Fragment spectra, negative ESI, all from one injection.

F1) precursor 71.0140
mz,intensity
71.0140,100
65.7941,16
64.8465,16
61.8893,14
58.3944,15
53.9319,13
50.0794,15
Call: Composition C3H3O2-; not identified further. Observed at 11.3 min. Energy setting: 40.

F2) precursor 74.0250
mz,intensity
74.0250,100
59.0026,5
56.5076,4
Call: Composition C2H4NO2-; not identified further. May be an in-source fragment. Observed at 11.3 min. Energy setting: 40.

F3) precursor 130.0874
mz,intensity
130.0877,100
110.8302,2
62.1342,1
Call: Composition C6H12NO2-; not identified further. This scan alone may not settle the call. Observed at 11.4 min. Energy setting: 40.

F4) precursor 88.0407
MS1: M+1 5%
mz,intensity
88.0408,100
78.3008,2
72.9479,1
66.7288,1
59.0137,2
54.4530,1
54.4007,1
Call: Composition C3H6NO2-; not identified further. This scan alone may not settle the call. Observed at 11.4 min. Energy setting: 40.

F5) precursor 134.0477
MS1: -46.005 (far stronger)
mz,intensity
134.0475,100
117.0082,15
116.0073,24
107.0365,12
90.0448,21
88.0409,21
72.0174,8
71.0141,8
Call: Composition C5H4N5-; not identified further. This scan alone may not settle the call. Observed at 11.5 min. Energy setting: 40.

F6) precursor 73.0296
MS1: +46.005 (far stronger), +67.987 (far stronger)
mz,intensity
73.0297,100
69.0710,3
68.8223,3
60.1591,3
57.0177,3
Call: Composition C3H5O2-; not identified further. This scan alone may not settle the call. Observed at 11.5 min. Energy setting: 40.

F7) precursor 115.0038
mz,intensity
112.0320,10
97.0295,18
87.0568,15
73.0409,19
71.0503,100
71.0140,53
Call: Ion C4H3O4-, likely [M-H]- of C4H4O4; structure open. The spectrum may be mixed. Observed at 11.5 min. Energy setting: 40.

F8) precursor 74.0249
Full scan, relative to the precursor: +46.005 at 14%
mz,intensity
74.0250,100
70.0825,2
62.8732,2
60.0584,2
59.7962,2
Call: Composition C2H4NO2-; not identified further. May be an in-source fragment. Observed at 11.5 min. Energy setting: 40.

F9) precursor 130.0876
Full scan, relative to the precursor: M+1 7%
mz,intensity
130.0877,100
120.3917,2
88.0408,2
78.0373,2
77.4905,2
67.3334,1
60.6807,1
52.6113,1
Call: Composition C6H12NO2-; not identified further. This scan alone may not settle the call. Observed at 11.6 min. Energy setting: 40.

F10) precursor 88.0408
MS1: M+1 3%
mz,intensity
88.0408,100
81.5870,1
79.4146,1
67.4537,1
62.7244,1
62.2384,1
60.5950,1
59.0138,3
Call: Composition C3H6NO2-; not identified further. This scan alone may not settle the call. Observed at 11.6 min. Energy setting: 40.

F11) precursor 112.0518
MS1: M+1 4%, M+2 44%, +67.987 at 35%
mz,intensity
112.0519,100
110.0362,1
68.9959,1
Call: Ion C4H6N3O-, likely [M-H]- of C4H7N3O; structure open. Observed at 11.6 min. Energy setting: 40.

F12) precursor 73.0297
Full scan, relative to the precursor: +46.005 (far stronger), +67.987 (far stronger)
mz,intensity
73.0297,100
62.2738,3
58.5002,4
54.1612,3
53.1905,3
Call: Tentative composition C3H5O2-. This scan alone may not settle the call. Observed at 11.7 min. Energy setting: 40.

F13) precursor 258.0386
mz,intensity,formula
171.0069,100,C3H8O6P- (C3H5NO2 lost)
96.9698,5,H2O4P-
78.9594,89,O3P-
59.0137,6,C2H3O2-
Call: Tentatively glycero-3-phosphoserine, NC(COP(=O)(O)OCC(O)CO)C(=O)O (C6H14NO8P, [M-H]-). (p = 0.64). Observed at 11.7 min. Energy setting: 40.
Chance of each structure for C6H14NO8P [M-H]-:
glycero-3-phosphoserine, NC(COP(=O)(O)OCC(O)CO)C(=O)O 0.64
NC(COP(=O)(O)OC(CO)CO)C(=O)O 0.05
none of these 0.31

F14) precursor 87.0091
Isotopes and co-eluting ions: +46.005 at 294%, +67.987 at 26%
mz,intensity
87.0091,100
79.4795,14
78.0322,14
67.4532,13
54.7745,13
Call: Tentative composition C3H3O3-. This scan alone may not settle the call. Observed at 11.7 min. Energy setting: 40.

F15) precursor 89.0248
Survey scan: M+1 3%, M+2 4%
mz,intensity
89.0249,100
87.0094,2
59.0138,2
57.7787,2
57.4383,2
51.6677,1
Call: Ion C3H5O3-, likely [M-H]- of C3H6O3; structure open. Observed at 11.8 min. Energy setting: 40.

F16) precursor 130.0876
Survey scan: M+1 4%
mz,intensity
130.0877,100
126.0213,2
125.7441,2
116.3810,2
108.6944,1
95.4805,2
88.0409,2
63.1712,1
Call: Composition C6H12NO2-; not identified further. This scan alone may not settle the call. Observed at 11.8 min. Energy setting: 40.

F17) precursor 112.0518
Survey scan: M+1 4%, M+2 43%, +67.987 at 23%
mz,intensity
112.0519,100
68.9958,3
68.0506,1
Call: Ion C4H6N3O-, likely [M-H]- of C4H7N3O; structure open. Observed at 11.8 min. Energy setting: 40.

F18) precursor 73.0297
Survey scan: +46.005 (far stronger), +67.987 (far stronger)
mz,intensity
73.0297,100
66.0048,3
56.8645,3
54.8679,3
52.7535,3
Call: Composition C3H5O2-; not identified further. May be an in-source fragment. Observed at 11.9 min. Energy setting: 40.

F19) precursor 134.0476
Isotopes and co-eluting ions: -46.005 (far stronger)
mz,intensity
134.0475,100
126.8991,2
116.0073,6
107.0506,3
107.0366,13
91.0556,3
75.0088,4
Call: Composition C5H4N5-; not identified further. Observed at 11.9 min. Energy setting: 40.

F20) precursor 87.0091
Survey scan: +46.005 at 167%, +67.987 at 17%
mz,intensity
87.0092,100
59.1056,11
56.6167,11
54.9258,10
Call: Tentative composition C3H3O3-. May be an in-source fragment. Observed at 11.9 min. Energy setting: 40.

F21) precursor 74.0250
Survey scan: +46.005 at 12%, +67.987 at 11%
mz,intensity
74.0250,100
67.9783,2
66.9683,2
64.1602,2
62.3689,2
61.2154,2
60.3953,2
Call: Composition C2H4NO2-; not identified further. May be an in-source fragment. Observed at 11.9 min. Energy setting: 40.

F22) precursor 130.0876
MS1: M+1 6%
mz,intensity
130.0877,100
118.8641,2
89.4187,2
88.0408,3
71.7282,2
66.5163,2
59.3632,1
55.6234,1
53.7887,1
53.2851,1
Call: Composition C6H12NO2-; not identified further. This scan alone may not settle the call. Observed at 12.0 min. Energy setting: 40.

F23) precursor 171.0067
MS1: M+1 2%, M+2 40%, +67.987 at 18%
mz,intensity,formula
171.0069,10,precursor
96.9697,8,H2O4P- (C3H6O2 lost)
89.0249,14,C3H5O3- (H3O3P lost)
88.9885,9,
84.0096,3,
78.9594,100,O3P- (C3H8O3 lost)
59.0138,3,
Call: Ion C3H8O6P-, likely [M-H]- of C3H9O6P; structure open. (p = 0.81). Observed at 12.0 min. Energy setting: 40.
Chance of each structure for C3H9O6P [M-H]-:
Glycerol 3-phosphate, O=P(O)(O)OCC(O)CO 0.18
1,1-dihydroxypropan-2-yl dihydrogen phosphate, CC(OP(=O)(O)O)C(O)O 0.11
Glycerol 2-phosphate, O=P(O)(O)OC(CO)CO 0.08
1,2-dihydroxypropyl dihydrogen phosphate, CC(O)C(O)OP(=O)(O)O 0.05
2-hydroperoxypropyl dihydrogen phosphate, CC(COP(=O)(O)O)OO 0.04
none of these 0.54

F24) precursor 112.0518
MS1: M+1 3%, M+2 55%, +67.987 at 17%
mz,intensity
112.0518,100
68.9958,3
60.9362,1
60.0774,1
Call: Ion C4H6N3O-, likely [M-H]- of C4H7N3O; structure open. Observed at 12.0 min. Energy setting: 40.

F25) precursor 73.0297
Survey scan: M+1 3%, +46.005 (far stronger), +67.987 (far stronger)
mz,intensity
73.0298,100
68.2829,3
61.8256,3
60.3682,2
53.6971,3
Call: Tentative composition C3H5O2-. This scan alone may not settle the call. Observed at 12.1 min. Energy setting: 40.

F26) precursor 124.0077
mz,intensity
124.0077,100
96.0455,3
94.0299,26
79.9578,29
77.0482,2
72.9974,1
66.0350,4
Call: [M-H]- of C2H7NO3S; probably Taurine, NCCS(=O)(=O)O or a near isomer. The spectrum may be mixed. Observed at 12.1 min. Energy setting: 40.

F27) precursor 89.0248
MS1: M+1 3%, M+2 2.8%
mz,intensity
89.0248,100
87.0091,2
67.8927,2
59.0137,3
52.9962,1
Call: Composition C3H5O3-; not identified further. May be an in-source fragment. Observed at 12.1 min. Energy setting: 40.

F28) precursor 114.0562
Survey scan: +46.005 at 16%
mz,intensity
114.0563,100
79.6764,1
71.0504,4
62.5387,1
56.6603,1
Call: Composition C5H8NO2-; not identified further. This scan alone may not settle the call. Observed at 12.2 min. Energy setting: 40.

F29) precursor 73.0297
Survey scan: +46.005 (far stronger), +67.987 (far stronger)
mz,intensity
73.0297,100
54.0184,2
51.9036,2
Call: Tentative composition C3H5O2-. This scan alone may not settle the call. Observed at 12.3 min. Energy setting: 40.

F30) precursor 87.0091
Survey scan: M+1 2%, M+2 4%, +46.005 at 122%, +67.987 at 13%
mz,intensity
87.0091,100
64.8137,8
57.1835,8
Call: Tentative composition C3H3O3-. This scan alone may not settle the call. Observed at 12.3 min. Energy setting: 40.

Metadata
Sample origin: Mus musculus
MS platform: Thermo Q Exactive Plus Orbitrap
Treatment: IL-4
Dose: 20 ng/mL
Genotype: wild type
Material: bone marrow-derived macrophages
Time: 16 hours
Run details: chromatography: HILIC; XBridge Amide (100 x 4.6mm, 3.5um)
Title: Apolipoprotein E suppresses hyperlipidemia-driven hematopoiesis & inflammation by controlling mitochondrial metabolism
